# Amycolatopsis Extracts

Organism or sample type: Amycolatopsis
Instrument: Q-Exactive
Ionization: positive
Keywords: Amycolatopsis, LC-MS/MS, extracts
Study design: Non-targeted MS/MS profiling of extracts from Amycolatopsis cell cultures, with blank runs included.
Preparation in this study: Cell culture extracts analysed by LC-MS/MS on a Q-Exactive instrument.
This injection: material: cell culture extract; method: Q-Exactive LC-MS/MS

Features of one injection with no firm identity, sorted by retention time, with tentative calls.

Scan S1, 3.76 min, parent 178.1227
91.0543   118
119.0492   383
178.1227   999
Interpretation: Ion formula C11H16NO+; adduct and structure open.
Annotated peaks: 178.1227 C11H16NO+ precursor; 119.0492 C8H7O+ (C3H9N lost); 91.0543 C7H7+ (C4H9NO lost)
Possible structures for C11H16NO [M]+ (probability): trimethyl(phenacyl)azanium, C[N+](C)(C)CC(=O)c1ccccc1: 0.28; (2-formylphenyl)methyl-trimethylazanium, C[N+](C)(C)Cc1ccccc1C=O: 0.18; [(E)-2-(4-hydroxyphenyl)ethenyl]-trimethylazanium, C[N+](C)(C)C=Cc1ccc(O)cc1: 0.13; trimethyl-(4-methylbenzoyl)azanium, Cc1ccc(C(=O)[N+](C)(C)C)cc1: 0.05; other: 0.36

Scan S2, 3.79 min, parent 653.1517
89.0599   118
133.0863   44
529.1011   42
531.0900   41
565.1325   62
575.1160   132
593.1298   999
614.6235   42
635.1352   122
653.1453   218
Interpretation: Mass differences fit C2H4O2 to 593.1298. Small ions: 89.0599 C4H9O2+. Formula candidates: C30H30NaO15+ (82% of fragment height).

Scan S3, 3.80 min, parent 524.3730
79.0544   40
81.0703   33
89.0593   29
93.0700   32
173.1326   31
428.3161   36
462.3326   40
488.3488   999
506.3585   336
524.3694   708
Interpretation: Formula candidates: C26H55NO7P+ (92% of fragment height). If right, neutral C26H54NO7P, [M+H]+. If C26H55NO7P+: main product ions: 506.3585 C26H53NO6P+, 488.3488 C26H51NO5P+, 79.0544 C6H7+.
